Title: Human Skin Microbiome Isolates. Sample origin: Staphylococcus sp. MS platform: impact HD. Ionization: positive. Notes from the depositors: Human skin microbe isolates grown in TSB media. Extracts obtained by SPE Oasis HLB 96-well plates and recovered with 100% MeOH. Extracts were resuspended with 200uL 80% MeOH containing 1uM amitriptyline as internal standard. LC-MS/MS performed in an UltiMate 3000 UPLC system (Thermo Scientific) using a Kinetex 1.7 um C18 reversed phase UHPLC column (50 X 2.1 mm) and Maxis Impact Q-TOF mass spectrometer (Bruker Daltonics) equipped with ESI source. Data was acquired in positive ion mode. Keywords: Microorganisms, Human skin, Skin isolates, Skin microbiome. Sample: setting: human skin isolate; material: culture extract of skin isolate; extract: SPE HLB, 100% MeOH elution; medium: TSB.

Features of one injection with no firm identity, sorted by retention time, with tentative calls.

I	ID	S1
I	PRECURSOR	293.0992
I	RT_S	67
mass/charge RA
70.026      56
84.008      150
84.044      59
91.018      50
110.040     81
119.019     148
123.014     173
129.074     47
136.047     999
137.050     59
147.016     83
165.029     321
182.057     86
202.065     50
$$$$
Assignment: Small ions: 84.044 C4H6NO+, 84.008 C3H2NO2+. No confident formula. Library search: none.

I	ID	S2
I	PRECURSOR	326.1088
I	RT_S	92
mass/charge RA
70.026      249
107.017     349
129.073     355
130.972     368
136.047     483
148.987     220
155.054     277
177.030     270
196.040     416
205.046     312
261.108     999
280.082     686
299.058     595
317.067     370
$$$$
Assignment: No confident formula. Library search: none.

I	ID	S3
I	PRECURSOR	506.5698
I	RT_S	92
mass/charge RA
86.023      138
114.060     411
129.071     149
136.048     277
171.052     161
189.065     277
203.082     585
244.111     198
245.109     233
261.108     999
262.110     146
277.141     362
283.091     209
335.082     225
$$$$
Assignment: Small ions: 86.023 C3H4NO2+. No confident formula. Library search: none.

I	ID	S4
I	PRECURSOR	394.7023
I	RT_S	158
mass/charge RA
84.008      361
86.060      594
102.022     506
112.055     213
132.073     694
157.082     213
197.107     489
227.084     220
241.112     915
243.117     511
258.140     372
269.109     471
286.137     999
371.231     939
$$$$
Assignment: Small ions: 86.060 C4H8NO+, 84.008 C3H2NO2+. No confident formula. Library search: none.

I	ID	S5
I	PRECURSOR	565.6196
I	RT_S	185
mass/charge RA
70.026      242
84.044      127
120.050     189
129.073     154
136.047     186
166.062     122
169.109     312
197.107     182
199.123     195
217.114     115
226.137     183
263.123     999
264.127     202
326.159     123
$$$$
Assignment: Small ions: 84.044 C4H6NO+. No confident formula. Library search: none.

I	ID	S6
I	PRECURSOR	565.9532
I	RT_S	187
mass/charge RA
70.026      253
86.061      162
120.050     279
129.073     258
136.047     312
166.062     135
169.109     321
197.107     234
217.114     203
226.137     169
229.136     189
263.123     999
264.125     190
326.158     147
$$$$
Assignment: Small ions: 169.109 C7H13N4O+. No confident formula. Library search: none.

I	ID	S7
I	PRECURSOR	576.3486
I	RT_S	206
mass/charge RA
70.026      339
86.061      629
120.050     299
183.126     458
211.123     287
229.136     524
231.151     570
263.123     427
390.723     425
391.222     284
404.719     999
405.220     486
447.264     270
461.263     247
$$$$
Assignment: Small ions: 86.061 C4H8NO+. No confident formula. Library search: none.

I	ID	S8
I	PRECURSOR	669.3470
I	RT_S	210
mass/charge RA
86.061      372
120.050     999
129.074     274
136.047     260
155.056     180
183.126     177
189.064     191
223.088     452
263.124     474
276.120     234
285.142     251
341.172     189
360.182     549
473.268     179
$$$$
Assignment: Small ions: 86.061 C4H8NO+. No confident formula. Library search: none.
